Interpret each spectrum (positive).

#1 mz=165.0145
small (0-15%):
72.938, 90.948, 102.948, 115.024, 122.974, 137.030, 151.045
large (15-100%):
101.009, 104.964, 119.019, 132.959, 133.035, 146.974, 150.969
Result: Reads as inorganic or metal-containing ion. Elutes at 4.8 min.

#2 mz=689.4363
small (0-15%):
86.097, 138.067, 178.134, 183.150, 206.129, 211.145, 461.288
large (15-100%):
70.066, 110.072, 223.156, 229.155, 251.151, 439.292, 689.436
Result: Tentatively CC(C)CC(NC(=O)C1CCCN1C(=O)C(CC(C)C)NC(=O)C1CCCN1C(=O)C(CC(C)C)NC(=O)C(N)Cc1cnc[nH]1)C(=O)O or a related isomer (C34H56N8O7, [M+H]+). Elutes at 4.8 min.
Candidates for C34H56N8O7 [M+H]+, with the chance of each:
0.31 CC(C)CC(NC(=O)C1CCCN1C(=O)C(CC(C)C)NC(=O)C1CCCN1C(=O)C(CC(C)C)NC(=O)C(N)Cc1cnc[nH]1)C(=O)O
0.04 CC(C)CC(N)C(=O)NC(Cc1cnc[nH]1)C(=O)NC(CC(C)C)C(=O)N1CCCC1C(=O)NC(CC(C)C)C(=O)N1CCCC1C(=O)O
0.65 not listed
Peak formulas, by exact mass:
70.066 = C4H8N+
86.097 = C5H12N+
110.072 = C5H8N3+
138.067 = C6H8N3O+
178.134 = C10H16N3+
183.150 = C10H19N2O+
211.145 = C11H19N2O2+
223.156 = C11H19N4O+
229.155 = C11H21N2O3+
439.292 = C22H39N4O5+
461.288 = C23H37N6O4+
689.436 = C34H57N8O7+ (precursor)

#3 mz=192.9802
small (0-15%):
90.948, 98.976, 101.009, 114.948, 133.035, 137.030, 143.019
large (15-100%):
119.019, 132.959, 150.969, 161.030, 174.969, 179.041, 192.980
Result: Reads as iron adduct ion (FeC4H9O5+). Elutes at 4.8 min.

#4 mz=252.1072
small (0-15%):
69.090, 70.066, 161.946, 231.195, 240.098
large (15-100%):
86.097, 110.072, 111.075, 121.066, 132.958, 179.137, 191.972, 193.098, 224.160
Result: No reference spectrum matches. No confident formula. Small ions: 121.066 C8H9O+, 110.072 C5H8N3+, 86.097 C5H12N+. Often a marker: 110.072 (histidine immonium), 86.097 (leucine or isoleucine immonium); isomers are possible. Elutes at 5.2 min.

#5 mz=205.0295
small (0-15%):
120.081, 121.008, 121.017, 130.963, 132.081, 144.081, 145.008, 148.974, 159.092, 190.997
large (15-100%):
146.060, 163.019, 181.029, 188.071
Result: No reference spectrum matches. No confident formula. Losses from the precursor: C2H2O to 163.019. Elutes at 4.8 min.

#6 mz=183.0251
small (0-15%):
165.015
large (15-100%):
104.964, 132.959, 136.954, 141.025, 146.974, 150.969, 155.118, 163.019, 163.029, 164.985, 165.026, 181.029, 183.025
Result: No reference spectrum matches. No confident formula. Losses from the precursor: H2O to 165.015, HF to 163.019. Elutes at 4.8 min.

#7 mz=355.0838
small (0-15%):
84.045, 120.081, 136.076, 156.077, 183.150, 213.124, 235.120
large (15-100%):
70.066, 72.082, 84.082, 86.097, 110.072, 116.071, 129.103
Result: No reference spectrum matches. No confident formula. Small ions: 156.077 C6H10N3O2+, 136.076 C8H10NO+, 129.103 C6H13N2O+, 120.081 C8H10N+, 116.071 C5H10NO2+, 110.072 C5H8N3+, 86.097 C5H12N+, 84.082 C5H10N+, 84.045 C4H6NO+. Often a marker: 110.072 (histidine immonium), 86.097 (leucine or isoleucine immonium), 84.082 (lysine or pipecolate immonium); isomers are possible. Elutes at 0.7 min.

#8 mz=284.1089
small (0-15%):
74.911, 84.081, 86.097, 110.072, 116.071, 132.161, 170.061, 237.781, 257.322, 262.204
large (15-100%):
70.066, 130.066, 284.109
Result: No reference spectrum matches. No confident formula. Small ions: 130.066 C9H8N+, 116.071 C5H10NO2+, 84.081 C5H10N+. Often a marker: 130.066 (indole methylene); isomers are possible. Elutes at 5.2 min.

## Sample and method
Species: Bacillus amyloliquefaciens
MS platform: Q Exactive
Preparation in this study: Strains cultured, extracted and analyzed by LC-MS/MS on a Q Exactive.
Strain: GZYCT-4
Data set: Tiny Earth JGI strains Batch 1
